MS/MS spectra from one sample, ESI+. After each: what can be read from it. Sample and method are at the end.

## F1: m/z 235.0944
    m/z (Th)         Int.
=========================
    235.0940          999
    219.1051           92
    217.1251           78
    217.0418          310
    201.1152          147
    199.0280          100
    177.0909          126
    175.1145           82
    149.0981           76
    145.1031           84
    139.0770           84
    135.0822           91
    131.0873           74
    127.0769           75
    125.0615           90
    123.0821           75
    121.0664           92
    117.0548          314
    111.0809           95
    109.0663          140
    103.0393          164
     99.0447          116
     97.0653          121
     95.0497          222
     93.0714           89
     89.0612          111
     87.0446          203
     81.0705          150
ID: Ion formula C11H16NaO4+; adduct and structure open. Another ion of the same compound would help confirm this. RT = 105 s

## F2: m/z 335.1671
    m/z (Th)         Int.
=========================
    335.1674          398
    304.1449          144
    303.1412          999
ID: Neutral losses: CH4O to 303.1412. Formula candidates: C19H27O3S+ (54% of fragment height). RT = 106 s

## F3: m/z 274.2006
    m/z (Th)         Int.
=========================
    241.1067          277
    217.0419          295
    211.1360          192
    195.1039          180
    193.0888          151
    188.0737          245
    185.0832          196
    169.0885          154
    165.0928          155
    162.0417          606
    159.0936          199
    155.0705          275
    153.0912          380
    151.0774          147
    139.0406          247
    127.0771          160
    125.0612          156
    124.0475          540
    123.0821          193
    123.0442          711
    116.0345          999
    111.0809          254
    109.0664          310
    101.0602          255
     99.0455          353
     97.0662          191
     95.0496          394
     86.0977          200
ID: Best ion formula, uncertain: C14H28NO4+. This scan alone may not settle the call. Some main peaks are unassigned, so the spectrum may be mixed. RT = 106 s

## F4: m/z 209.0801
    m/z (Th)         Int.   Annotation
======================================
    209.0802          421 C11H13O4+ precursor
    195.0605          120
    194.0573          999 C10H10O4+•
    193.0854          104
    181.0856          196 C10H13O3+ (loss of CO)
    179.0668           86
    179.0338          216 C9H7O4+ (loss of C2H6)
    178.0624          575 C10H10O3+•
    169.1222          291
    166.0624          198  C9H10O3+•
    165.0906           95 C10H13O2+ (loss of CO2)
    153.0910          138 C9H13O2+ (loss of C2O2)
    151.1117          144
    151.0752          167 C9H11O2+ (loss of C2H2O2)
    149.0959          119
    149.0597          216 C9H9O2+ (loss of C2H4O2)
    135.0805          166 C9H11O+ (loss of C2H2O3)
    133.1012          127
    125.0599          137 C7H9O2+ (loss of C4H4O2)
    123.0806          158
    121.0650          101 C8H9O+ (loss of C3H4O3)
    109.0651          274     C7H9O+
    105.0702           85      C8H9+
    105.0338           89     C7H5O+
     99.0444          914    C5H7O2+
     95.0859          111     C7H11+
     95.0496          369     C6H7O+
     93.0703          136      C7H9+
ID: Likely formula C11H12O4 ([M+H]+, ion C11H13O4+). Confidence 0.82. RT = 107 s.
Ranked candidates for C11H12O4 [M+H]+: 4,6,7-trimethoxy-1-benzofuran, COc1cc(OC)c2ccoc2c1OC: 21%; 4,5,7-trimethoxy-2-benzofuran, COc1cc(OC)c2cocc2c1OC: 4%; 4,5,6-trimethoxy-1-benzofuran, COc1cc2occc2c(OC)c1OC: 4%; not listed: 71%

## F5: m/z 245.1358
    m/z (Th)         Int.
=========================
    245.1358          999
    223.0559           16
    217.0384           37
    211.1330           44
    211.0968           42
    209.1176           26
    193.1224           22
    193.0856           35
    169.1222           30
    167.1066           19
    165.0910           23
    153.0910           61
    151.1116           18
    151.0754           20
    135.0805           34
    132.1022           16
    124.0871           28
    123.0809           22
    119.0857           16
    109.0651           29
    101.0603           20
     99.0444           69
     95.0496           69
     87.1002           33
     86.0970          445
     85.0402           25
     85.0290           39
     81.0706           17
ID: Formula candidates: C8H17N6O3+ (52% of fragment height). If right, neutral C8H16N6O3, [M+H]+. Assuming C8H17N6O3+: fragment formulas: 124.0871 C6H10N3+, 86.0970 C5H12N+, 85.0402 C3H5N2O+, 85.0290 C4H5O2+. RT = 109 s

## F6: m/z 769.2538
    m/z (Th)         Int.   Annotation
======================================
    397.1466           68
    292.0892           63
    291.0860          464  C15H15O6+
    281.1017           39
    273.0752           31
    271.0819           41  C12H15O7+
    227.0914           34
    209.0807           44  C11H13O4+
    207.0651           65  C11H11O4+
    197.0804           30
    186.0842           42
    185.0807          333   C9H13O4+
    181.0496           30
    165.0545          218    C9H9O3+
    153.0545           50    C8H9O3+
    151.0391           39
    147.0439          121    C9H7O2+
    140.0425           70
    139.0389          999    C7H7O3+
    124.0491           31
    123.0442          516    C7H7O2+
ID: Best ion formula, uncertain: C35H45O19+. Confidence 0.67. RT = 109 s

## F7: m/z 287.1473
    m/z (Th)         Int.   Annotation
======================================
    287.1515          236 C14H23O6+ precursor
    270.1395          105
    269.1380          123 C14H21O5+ (loss of H2O)
    254.1384          157
    252.1314          116
    251.1275          530 C14H19O4+ (loss of 2 H2O)
    233.1170          317 C14H17O3+ (loss of 3 H2O)
    215.1067          118 C14H15O2+ (loss of H8O4)
    210.1210          176
    209.1171          999 C12H17O3+ (loss of C2H6O3)
    205.1222          254 C13H17O2+ (loss of CH6O4)
    191.1066          101 C12H15O2+ (loss of C2H8O4)
    187.1116           90   C13H15O+
    185.0808          117   C9H13O4+
    163.0412           99
    139.0752          163   C8H11O2+
    139.0389          125    C7H7O3+
    129.1039           82
    129.0546           90    C6H9O3+
    127.0754          179   C7H11O2+
    126.0632           89
    125.0598          832    C7H9O2+
    123.0806           76
    123.0442          455    C7H7O2+
    111.0807          112    C7H11O+
    101.0601          190    C5H9O2+
     99.0445           84    C5H7O2+
     97.0652           99     C6H9O+
ID: Likely formula C14H22O6 ([M+H]+, ion C14H23O6+). Confidence 0.86. RT = 111 s

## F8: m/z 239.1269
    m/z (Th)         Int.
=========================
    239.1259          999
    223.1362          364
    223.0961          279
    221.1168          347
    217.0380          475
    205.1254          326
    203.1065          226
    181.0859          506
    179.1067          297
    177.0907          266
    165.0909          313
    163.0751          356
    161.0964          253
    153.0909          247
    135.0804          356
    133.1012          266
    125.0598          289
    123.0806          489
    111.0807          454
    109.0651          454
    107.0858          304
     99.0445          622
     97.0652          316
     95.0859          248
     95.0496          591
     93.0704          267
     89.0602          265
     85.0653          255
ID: Neutral losses: H2O to 221.1168, C2H4O2 to 179.1067, C5H8O4 to 107.0858, C6H10O4 to 93.0704. Formula candidates: C13H19O4+ (85% of fragment height). If right, neutral C13H18O4, [M+H]+. Assuming C13H19O4+: fragment formulas: 223.0961 C12H15O4+, 221.1168 C13H17O3+, 203.1065 C13H15O2+, 181.0859 C10H13O3+, 179.1067 C11H15O2+, 177.0907 C11H13O2+, 165.0909 C10H13O2+, 163.0751 C10H11O2+, 161.0964 C11H13O+, 153.0909 C9H13O2+, 135.0804 C9H11O+, 133.1012 C10H13+, 125.0598 C7H9O2+, 111.0807 C7H11O+, 109.0651 C7H9O+, 107.0858 C8H11+, 99.0445 C5H7O2+, 97.0652 C6H9O+, 95.0859 C7H11+, 95.0496 C6H7O+, 93.0704 C7H9+, 89.0602 C4H9O2+, 85.0653 C5H9O+. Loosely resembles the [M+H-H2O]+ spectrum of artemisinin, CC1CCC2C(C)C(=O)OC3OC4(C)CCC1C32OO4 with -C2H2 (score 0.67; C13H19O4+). RT = 112 s

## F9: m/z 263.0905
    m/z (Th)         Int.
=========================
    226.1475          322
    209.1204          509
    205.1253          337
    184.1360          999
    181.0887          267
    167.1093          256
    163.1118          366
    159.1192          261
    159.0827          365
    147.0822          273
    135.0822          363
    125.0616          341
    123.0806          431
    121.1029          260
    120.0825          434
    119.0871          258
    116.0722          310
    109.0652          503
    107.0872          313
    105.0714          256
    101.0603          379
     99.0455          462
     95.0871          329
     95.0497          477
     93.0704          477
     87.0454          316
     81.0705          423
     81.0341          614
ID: By mass alone: 163.1118 C11H15O+, 109.0652 C7H9O+, 101.0603 C5H9O2+, 95.0497 C6H7O+, 93.0704 C7H9+, 81.0705 C6H9+, 81.0341 C5H5O+. RT = 113 s

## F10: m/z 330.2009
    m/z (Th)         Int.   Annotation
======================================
    330.2021          651 C15H28N3O5+ precursor
    312.1909          196 C15H26N3O4+ (loss of H2O)
    251.1319           46
    249.1605           58 C14H21N2O2+ (loss of CH7NO3)
    229.0761           44
    215.1390          213 C10H19N2O3+
    201.1066          110
    200.1030          999 C8H14N3O3+
    197.1285           99 C10H17N2O2+
    185.0836           76
    182.0952          210
    165.0681           44
    159.0772           59 C6H11N2O3+
    155.1066           95   C9H15O2+
    154.1247           92
    149.0619          128
    139.0770           39
    137.0728          185
    125.0614           47
    116.0709          432  C5H10NO2+
    107.0507           42
     99.0568           40
     99.0449           60    C5H7O2+
     95.0871           44
     95.0507           43
     89.0611           43
     86.0969           84    C5H12N+
     85.0402          241   C3H5N2O+
ID: Best ion formula, uncertain: C15H28N3O5+. This scan alone may not settle the call. Confidence 0.68. RT = 114 s

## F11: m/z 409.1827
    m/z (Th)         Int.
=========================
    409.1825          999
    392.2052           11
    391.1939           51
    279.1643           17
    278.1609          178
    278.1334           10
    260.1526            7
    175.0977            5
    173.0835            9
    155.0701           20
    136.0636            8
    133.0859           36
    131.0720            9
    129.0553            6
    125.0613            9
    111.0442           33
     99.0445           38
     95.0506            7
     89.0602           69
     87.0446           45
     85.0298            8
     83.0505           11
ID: By mass alone: 133.0859 C6H13O3+, 111.0442 C6H7O2+, 99.0445 C5H7O2+, 89.0602 C4H9O2+, 87.0446 C4H7O2+. Commonly read as 133.0859 (polyethylene glycol unit), 89.0602 (polyethylene glycol unit), though other structures fit. RT = 117 s

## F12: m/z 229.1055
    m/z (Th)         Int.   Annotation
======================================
    229.1045          885 C9H18NaO5+ precursor
    211.1328          137
    195.1000           41
    193.1222           63
    189.1275           33
    175.1114           39
    170.1258           47
    169.1222          383
    165.0909           41
    157.0834           58 C6H14NaO3+ (loss of C3H4O2)
    154.0945           37
    153.0909          366 C9H13O2+ (loss of H5NaO3)
    151.1117          176
    151.0757           41 C9H11O2+ (loss of H7NaO3)
    135.0805          179 C9H11O+ (loss of H7NaO4)
    133.1013           71
    123.0805           49
    111.0807           61    C7H11O+
    109.1014           40
    109.0651          290     C7H9O+
    107.0859           56     C8H11+
    100.0477           56
     99.0445          999    C5H7O2+
     96.0529           53
     95.0860           68     C7H11+
     95.0496          703     C6H7O+
     93.0704           76      C7H9+
     81.0705           33
ID: Best ion formula, uncertain: C9H18NaO5+. This spectrum alone may not be enough to confirm it. Confidence 0.56. RT = 117 s

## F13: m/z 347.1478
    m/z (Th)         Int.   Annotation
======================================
    311.1270           84 C19H19O4+ (loss of 2 H2O)
    293.1166           64 C19H17O3+ (loss of 3 H2O)
    276.1092           32
    275.1063          147 C19H15O2+ (loss of H8O4)
    269.1170           52 C17H17O3+ (loss of C2H6O3)
    257.0956           74 C19H13O+ (loss of H10O5)
    254.0891           39
    253.0858          185 C16H13O3+ (loss of C3H10O3)
    251.1064          107 C17H15O2+ (loss of C2H8O4)
    249.0908           31
    233.0960           34
    225.0908          135  C15H13O2+
    212.0786          176
    211.0753          999  C14H11O2+
    185.0808           55   C9H13O4+
    183.0803           33
ID: [M+H]+ of C19H22O6; a weak lead is Oc1ccc2cc1-c1cc(ccc1O)CC(O)C(O)CC(O)C(O)C2 or something close to it. Confidence 0.51. RT = 118 s.
Ranked candidates for C19H22O6 [M+H]+: Oc1ccc2cc1-c1cc(ccc1O)CC(O)C(O)CC(O)C(O)C2: 35%; Oc1ccc2cc1-c1cc(ccc1O)CC(O)C(O)C(O)CC(O)C2: 11%; not listed: 54%

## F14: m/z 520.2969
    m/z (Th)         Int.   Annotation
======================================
    348.1730           98
    347.1697          484
    304.1466          132
    303.1434          755
    260.1215          144
    259.1175          833  C12H19O6+
    241.1067          141  C12H17O5+
    239.1489          157  C10H23O6+
    229.1075          141  C11H17O5+
    215.0913          508  C10H15O5+
    197.0808          210  C10H13O4+
    195.1225          351   C8H19O5+
    185.0806          273   C9H13O4+
    177.1120          192   C8H17O4+
    171.0675          330  C11H9NO+•
    154.0580           96
    153.0546          871    C8H9O3+
    151.0965          155   C6H15O4+
    141.0544          253    C7H9O3+
    133.0860          856   C6H13O3+
    127.0390          223    C6H7O3+
    125.0613          261
    109.0287          431    C6H5O2+
     99.0444          122    C5H7O2+
     97.0288          295    C5H5O2+
     89.0602          999    C4H9O2+
     87.0446          230    C4H7O2+
     81.0341          227     C5H5O+
ID: Best ion formula, uncertain: C21H46NO13+. Likely class: Organooxygen compounds. Confidence 0.81. RT = 118 s

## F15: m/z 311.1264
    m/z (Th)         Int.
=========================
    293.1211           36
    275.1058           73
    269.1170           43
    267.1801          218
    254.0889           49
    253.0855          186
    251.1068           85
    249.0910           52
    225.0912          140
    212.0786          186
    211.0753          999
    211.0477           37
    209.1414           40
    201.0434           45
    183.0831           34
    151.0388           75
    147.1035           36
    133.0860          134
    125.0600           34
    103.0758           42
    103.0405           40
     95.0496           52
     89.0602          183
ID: Formula candidates: C11H23N2O6S+ (77% of fragment height); C19H19O4+ (63% of fragment height). If right, neutral C11H22N2O6S, [M+H]+. Assuming C11H23N2O6S+: assigned ions: 275.1058 C11H19N2O4S+, 269.1170 C9H21N2O5S+, 253.0855 C8H17N2O5S+, 251.1068 C9H19N2O4S+, 249.0910 C9H17N2O4S+, 225.0912 C7H17N2O4S+, 211.0753 C6H15N2O4S+, 201.0434 C5H13O6S+, 151.0388 C8H7O3+, 133.0860 C6H13O3+, 103.0758 C5H11O2+, 95.0496 C6H7O+, 89.0602 C4H9O2+. RT = 119 s

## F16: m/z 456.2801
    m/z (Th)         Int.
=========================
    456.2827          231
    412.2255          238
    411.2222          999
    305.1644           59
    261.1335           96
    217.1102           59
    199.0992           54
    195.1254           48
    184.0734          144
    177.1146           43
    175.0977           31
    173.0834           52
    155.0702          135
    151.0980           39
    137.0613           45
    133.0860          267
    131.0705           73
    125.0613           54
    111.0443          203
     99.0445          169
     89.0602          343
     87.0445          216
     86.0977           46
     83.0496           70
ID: Neutral losses: C2H7N to 411.2222. By mass alone: 155.0702 C8H11O3+, 133.0860 C6H13O3+, 131.0705 C6H11O3+, 111.0443 C6H7O2+, 99.0445 C5H7O2+, 89.0602 C4H9O2+, 87.0445 C4H7O2+, 83.0496 C5H7O+. Commonly read as 133.0860 (polyethylene glycol unit), 89.0602 (polyethylene glycol unit), though other structures fit. Formula candidates: C20H42NO10+ (77% of fragment height). RT = 119 s

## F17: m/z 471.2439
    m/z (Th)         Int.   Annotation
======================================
    425.1478          215
    347.1698          266
    304.1473          120
    303.1434          569
    260.1248           69
    259.1174          483  C12H19O6+
    229.1105           98
    217.1102           69
    215.0911          336  C10H15O5+
    197.0808          180  C10H13O4+
    195.1256          132
    185.0836          206
    171.0651          300   C8H11O4+
    154.0600           96
    153.0546          999    C8H9O3+
    151.0987           95
    141.0546          214    C7H9O3+
    133.0860          706   C6H13O3+
    129.0563           92
    127.0391          185    C6H7O3+
    125.0599          310    C7H9O2+
    111.0457           75
    109.0287          420    C6H5O2+
     99.0455          150
     97.0288          244    C5H5O2+
     89.0602          907    C4H9O2+
     87.0446          261    C4H7O2+
     81.0348          275
ID: Likely formula C20H38O12 ([M+H]+, ion C20H39O12+). Confidence 0.77. RT = 119 s

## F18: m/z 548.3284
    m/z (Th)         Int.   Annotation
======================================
    347.1703          542
    304.1530          171
    303.1435          999
    259.1172          611  C12H19O6+
    241.1113          121
    239.1518          153 C13H21NO3+•
    215.0947          304 C13H13NO2+•
    207.1383          322  C13H19O2+
    197.0811          265  C10H13O4+
    195.1258          369 C11H17NO2+•
    185.0834          142 C12H11NO+•
    177.1149          135 C11H15NO+•
    171.0677          286  C11H9NO+•
    154.0601          108
    153.0546          848    C8H9O3+
    151.0986          112  C9H13NO+•
    149.0979          109
    141.0569          110
    133.0861          757   C6H13O3+
    127.0395          191    C6H7O3+
    125.0598          218    C7H9O2+
    123.0823          107
    109.0287          416    C6H5O2+
     97.0288          191    C5H5O2+
     95.0861          206     C7H11+
     89.0602          867    C4H9O2+
     87.0447          232    C4H7O2+
     81.0342          232     C5H5O+
ID: Best ion formula, uncertain: C23H50NO13+. Confidence 0.77. RT = 120 s

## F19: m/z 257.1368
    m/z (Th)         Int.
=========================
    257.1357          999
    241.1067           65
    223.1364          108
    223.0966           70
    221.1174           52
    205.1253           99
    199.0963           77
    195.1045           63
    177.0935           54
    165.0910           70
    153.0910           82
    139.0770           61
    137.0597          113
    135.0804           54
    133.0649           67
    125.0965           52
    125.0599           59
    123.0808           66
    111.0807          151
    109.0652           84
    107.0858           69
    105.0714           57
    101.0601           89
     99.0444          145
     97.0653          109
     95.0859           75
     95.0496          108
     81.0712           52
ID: By mass alone: 135.0804 C9H11O+, 125.0599 C7H9O2+, 111.0807 C7H11O+, 109.0652 C7H9O+, 107.0858 C8H11+, 101.0601 C5H9O2+, 99.0444 C5H7O2+, 97.0653 C6H9O+, 95.0859 C7H11+, 95.0496 C6H7O+. RT = 120 s

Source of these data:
Listed for the study as a whole: Homo sapiens, environmental samples
Mass spectrometer: Orbitrap (Q-Exactive)
Study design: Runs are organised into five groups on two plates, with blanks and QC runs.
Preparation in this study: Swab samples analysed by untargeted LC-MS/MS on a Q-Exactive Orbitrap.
Material: swab
